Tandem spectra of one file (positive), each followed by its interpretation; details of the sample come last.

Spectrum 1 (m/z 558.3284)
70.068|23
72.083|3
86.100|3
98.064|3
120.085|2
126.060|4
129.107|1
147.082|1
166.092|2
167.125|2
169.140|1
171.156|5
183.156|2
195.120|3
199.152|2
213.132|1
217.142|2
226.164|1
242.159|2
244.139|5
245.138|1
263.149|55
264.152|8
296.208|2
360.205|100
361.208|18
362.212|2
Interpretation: Likely CC(C)C(N)C(=O)NC(C(=O)N1CCCC1C(=O)N1CCCC1C(=O)NC(Cc1ccccc1)C(=O)O)C(C)C or a close isomer (C29H43N5O6, [M+H]+). A better scan would help confirm this. Confidence 0.74. Retention 4.1 min.
Assigned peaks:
- m/z 263.149 C12H23O6+
- m/z 360.205 C20H28N2O4+•
Chance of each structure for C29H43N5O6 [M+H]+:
- CC(C)C(N)C(=O)NC(C(=O)N1CCCC1C(=O)N1CCCC1C(=O)NC(Cc1ccccc1)C(=O)O)C(C)C (74%)
- something else (26%)

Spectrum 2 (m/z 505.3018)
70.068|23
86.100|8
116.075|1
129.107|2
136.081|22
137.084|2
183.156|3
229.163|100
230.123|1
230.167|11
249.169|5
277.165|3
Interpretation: Ion formula C26H41N4O6+; adduct and structure open. A better scan would help confirm this. Much of the strong signal is not assigned to this ion. Retention 4.1 min.

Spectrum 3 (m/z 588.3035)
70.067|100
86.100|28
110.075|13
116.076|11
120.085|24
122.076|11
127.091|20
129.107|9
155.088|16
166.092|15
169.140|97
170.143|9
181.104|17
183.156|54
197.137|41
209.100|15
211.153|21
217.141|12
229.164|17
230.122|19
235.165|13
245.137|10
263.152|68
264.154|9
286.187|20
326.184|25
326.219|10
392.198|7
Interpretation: Ion formula C29H42N5O8+; adduct and structure open. A better scan would help confirm this. Much of the strong signal is not assigned to this ion. Retention 4.1 min.

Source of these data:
Species: Burkholderia
Mass spectrometer: impact
Extract: solid-phase extraction
Strain: Burkholderia cenocepacia J2315
Time: 48 h
Medium: LB
Title: Burkholderia trimethoprim LB
Keywords: Burkholderia, Trimethoprim
